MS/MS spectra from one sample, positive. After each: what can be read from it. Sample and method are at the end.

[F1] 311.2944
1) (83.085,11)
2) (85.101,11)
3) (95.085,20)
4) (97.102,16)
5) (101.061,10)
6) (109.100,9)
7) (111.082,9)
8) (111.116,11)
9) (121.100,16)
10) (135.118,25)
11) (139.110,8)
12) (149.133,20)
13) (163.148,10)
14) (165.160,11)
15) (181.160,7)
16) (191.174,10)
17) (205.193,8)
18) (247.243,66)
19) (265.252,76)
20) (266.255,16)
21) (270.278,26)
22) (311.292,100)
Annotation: Composition C20H39O2+; not identified further. A better scan would help confirm this. It comes off at 454 s.

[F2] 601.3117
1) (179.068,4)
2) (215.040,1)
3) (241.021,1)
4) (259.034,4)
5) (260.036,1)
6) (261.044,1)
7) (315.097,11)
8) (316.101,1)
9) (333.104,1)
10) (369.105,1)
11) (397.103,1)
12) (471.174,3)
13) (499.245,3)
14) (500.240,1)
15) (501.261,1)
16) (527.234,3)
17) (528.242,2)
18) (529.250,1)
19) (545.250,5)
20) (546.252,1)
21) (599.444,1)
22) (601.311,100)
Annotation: Ion C28H51NaO10P+, likely [M+Na]+ of C28H51O10P; structure open. It comes off at 441 s.
Assigned peaks: m/z 179.068 C8H12NaO3+; m/z 259.034 C8H13NaO6P+; m/z 333.104 C12H23NaO7P+; m/z 369.105 C15H23NaO7P+; m/z 471.174 C20H33NaO9P+; m/z 499.245 C25H40O8P+; m/z 501.261 C25H42O8P+; m/z 527.234 C24H41NaO9P+; m/z 528.242 C24H42NaO9P+•; m/z 529.250 C24H43NaO9P+; m/z 601.311 C28H51NaO10P+ (precursor)

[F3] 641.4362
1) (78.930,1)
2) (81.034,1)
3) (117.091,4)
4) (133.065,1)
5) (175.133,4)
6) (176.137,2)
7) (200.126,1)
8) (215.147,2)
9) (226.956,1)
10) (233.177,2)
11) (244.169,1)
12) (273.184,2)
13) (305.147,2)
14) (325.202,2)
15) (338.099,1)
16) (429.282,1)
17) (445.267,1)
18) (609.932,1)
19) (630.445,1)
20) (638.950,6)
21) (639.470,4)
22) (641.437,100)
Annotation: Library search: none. No formula scored well. Fragments with one fitting formula: 117.091 C6H13O2+, 81.034 C5H5O+. It comes off at 456 s.

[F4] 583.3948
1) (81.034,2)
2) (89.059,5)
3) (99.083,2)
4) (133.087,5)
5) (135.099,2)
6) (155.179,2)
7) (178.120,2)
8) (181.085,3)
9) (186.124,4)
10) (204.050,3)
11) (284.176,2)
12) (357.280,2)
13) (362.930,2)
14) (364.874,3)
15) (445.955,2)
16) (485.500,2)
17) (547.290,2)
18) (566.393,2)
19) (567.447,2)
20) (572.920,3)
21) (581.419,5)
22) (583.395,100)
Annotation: Best ion formula, uncertain: C34H56NaO6+. This ion alone may not settle the call. It comes off at 431 s.

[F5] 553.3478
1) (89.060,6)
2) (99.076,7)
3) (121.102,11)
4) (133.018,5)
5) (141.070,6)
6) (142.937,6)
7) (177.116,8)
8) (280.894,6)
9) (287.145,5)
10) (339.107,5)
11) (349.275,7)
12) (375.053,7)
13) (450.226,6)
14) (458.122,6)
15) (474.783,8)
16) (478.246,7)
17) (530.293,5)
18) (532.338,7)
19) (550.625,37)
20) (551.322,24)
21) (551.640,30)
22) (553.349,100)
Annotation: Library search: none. No formula scored well. Fragments with one fitting formula: 141.070 C11H9+, 89.060 C4H9O2+. It comes off at 461 s.

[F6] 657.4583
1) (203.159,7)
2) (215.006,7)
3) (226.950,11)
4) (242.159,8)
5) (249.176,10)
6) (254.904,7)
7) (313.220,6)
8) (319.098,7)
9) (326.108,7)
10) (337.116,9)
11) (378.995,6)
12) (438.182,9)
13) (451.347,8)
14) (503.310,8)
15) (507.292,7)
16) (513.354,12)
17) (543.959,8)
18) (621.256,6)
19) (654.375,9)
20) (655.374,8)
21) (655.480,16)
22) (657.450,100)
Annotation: Best ion formula, uncertain: C34H66NaO10+. This ion alone may not settle the call. It comes off at 456 s.

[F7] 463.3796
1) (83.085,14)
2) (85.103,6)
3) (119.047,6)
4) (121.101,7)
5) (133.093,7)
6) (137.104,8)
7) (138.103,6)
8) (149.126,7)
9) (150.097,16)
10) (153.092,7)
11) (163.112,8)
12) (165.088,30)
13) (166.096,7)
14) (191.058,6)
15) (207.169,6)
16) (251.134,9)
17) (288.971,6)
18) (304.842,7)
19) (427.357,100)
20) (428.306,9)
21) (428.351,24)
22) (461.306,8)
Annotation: Best ion formula, uncertain: C29H51O4+. A better scan would help confirm this. It comes off at 444 s.
Assigned peaks: m/z 83.085 C6H11+; m/z 121.101 C9H13+; m/z 427.357 C29H47O2+

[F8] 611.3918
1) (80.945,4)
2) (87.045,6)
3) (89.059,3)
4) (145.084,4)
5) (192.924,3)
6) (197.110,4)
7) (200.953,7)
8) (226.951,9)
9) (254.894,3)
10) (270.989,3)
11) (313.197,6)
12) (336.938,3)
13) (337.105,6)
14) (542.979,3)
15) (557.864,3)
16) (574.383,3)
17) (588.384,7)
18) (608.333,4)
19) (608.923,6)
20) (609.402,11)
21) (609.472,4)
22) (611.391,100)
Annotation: Best ion formula, uncertain: C35H56NaO7+. It comes off at 476 s.

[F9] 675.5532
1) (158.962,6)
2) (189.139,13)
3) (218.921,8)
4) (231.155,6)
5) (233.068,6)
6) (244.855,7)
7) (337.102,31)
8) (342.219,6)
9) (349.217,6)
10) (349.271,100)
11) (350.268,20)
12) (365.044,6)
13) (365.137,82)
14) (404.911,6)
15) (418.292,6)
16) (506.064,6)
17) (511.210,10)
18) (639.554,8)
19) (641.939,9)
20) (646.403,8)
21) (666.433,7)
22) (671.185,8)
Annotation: Best ion formula, uncertain: C40H76NaO6+. This ion alone may not settle the call. It comes off at 462 s.

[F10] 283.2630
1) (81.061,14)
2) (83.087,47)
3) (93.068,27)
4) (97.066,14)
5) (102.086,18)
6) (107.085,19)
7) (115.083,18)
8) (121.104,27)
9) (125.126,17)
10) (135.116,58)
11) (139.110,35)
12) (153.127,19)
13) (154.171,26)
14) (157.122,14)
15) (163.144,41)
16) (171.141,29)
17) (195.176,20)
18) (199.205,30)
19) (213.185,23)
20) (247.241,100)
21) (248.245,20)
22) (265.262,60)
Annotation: Composition C18H35O2+; not identified further. Some main peaks are unassigned, so the spectrum may be mixed. It comes off at 458 s.

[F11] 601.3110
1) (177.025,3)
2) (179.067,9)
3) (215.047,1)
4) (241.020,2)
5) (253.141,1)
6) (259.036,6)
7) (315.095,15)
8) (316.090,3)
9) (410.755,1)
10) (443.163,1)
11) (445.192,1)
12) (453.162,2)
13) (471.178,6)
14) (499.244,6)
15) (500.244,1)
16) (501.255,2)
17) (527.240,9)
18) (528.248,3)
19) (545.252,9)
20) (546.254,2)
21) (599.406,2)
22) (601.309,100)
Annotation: Ion C28H51NaO10P+, likely [M+Na]+ of C28H51O10P; structure open. This ion alone may not settle the call. It comes off at 438 s.
Assigned peaks: m/z 179.067 C8H12NaO3+; m/z 253.141 C12H22NaO4+; m/z 315.095 C12H21NaO6P+; m/z 499.244 C25H40O8P+; m/z 501.255 C23H43NaO8P+; m/z 601.309 C28H51NaO10P+ (precursor)

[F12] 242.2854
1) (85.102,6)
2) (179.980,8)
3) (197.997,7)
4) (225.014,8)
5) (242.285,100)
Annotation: Best ion formula, uncertain: C16H36N+. A better scan would help confirm this. It comes off at 485 s.

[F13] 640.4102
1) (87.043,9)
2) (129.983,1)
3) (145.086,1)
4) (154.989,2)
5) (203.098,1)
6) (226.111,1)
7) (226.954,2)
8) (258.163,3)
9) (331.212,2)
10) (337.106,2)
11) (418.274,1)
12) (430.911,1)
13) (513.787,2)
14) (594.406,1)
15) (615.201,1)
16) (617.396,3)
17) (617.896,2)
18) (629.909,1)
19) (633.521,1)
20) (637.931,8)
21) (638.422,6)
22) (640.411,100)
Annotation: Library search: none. No formula scored well. Fragments with one fitting formula: 145.086 C7H13O3+, 87.043 C4H7O2+. It comes off at 488 s.

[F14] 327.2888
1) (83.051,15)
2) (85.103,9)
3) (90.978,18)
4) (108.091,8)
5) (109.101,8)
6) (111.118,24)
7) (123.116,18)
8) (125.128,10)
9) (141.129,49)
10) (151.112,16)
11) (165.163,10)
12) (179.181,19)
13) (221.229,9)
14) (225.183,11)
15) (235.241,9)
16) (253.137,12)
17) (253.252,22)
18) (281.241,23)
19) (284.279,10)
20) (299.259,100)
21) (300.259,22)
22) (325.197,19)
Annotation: Best ion formula, uncertain: C20H39O3+. It comes off at 462 s.

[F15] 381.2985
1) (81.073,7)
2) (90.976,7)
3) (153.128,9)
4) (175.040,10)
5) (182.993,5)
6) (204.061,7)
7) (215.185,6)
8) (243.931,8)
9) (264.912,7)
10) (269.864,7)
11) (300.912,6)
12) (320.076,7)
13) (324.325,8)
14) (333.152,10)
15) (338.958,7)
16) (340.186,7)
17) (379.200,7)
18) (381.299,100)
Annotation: Best ion formula, uncertain: C21H42NaO4+. This ion alone may not settle the call. It comes off at 465 s.

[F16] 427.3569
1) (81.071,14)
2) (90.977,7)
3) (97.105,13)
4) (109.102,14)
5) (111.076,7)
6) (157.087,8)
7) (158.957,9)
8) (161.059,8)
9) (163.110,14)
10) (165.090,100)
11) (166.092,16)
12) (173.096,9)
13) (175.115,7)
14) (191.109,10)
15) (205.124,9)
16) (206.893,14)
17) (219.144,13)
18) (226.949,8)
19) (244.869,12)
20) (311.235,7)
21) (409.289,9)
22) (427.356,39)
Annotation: Ion C29H47O2+, likely [M+H]+ of C29H46O2; structure open. It comes off at 443 s.

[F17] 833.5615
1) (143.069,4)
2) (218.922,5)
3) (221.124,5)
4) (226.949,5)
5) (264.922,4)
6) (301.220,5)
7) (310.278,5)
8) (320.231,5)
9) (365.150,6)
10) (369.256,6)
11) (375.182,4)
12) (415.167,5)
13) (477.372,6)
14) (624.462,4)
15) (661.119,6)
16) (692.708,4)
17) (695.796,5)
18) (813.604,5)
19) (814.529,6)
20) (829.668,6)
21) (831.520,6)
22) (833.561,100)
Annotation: Best ion formula, uncertain: C42H82NaO14+. This ion alone may not settle the call. It comes off at 451 s.

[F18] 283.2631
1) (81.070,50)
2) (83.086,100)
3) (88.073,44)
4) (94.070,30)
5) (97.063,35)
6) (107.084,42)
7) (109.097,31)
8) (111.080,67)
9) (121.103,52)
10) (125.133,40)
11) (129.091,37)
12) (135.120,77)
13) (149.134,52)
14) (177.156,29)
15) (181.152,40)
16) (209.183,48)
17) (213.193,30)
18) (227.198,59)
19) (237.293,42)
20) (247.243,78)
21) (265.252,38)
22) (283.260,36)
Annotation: Composition C18H35O2+; not identified further. Some main peaks are unassigned, so the spectrum may be mixed. It comes off at 459 s.

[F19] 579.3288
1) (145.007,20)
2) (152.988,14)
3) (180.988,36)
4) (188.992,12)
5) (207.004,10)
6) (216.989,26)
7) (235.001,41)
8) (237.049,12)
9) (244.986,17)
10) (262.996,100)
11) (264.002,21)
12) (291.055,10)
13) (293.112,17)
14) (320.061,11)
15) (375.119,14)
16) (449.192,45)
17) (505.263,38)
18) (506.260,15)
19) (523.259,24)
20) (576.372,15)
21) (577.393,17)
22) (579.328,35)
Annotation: Best ion formula, uncertain: C28H52O10P+. It comes off at 439 s.

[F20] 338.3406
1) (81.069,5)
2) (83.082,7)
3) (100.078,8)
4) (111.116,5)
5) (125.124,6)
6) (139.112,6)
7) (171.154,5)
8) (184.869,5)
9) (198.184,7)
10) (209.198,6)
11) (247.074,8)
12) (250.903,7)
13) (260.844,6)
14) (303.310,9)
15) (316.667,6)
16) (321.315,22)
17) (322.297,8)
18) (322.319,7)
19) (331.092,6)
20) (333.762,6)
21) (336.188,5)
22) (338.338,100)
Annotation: Best ion formula, uncertain: C22H44NO+. It comes off at 498 s.

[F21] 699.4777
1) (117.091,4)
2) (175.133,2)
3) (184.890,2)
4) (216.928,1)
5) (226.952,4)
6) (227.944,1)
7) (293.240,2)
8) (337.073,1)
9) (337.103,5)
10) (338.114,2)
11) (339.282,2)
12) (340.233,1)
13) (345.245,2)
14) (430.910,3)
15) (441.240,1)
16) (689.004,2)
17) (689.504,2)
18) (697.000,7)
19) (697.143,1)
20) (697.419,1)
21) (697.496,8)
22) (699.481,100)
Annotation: Best ion formula, uncertain: C40H68NaO8+. This ion alone may not settle the call. It comes off at 477 s.

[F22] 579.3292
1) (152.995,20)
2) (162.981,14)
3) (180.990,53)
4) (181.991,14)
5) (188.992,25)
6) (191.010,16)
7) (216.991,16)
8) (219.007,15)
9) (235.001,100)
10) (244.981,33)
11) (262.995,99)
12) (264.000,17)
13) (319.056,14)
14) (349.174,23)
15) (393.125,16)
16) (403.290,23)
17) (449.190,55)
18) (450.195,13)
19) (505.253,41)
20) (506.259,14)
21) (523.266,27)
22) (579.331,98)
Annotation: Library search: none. No formula scored well. Mass differences fit C4H8 to 523.266. It comes off at 438 s.

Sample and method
Sample origin: Homo sapiens
MS platform: maXis
Run details: material: feces
Study: Danone fermentation study
Keywords: fecal, fermentation, fermented foods
